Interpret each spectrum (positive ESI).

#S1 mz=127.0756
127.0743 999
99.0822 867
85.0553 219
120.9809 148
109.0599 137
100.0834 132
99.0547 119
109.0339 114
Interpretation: The ion is C7H11O2+. This scan alone may not settle the call. Eluted at 58 s.

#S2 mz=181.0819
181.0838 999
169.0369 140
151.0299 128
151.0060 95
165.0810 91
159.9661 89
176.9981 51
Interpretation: Ion formula probably C8H14NaO3+. This ion alone may not settle the call. Eluted at 59 s.

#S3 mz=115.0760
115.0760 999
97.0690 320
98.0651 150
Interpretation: Ion formula probably C6H11O2+. Possibly formed in the source. Eluted at 60 s.

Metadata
Sample origin: Homo sapiens
MS platform: maXis
Method: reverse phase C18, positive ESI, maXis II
Treatment: decomposition of donor body outdoors
Clinical group: deceased
Extract: 80% methanol
Material: skin swab
Project: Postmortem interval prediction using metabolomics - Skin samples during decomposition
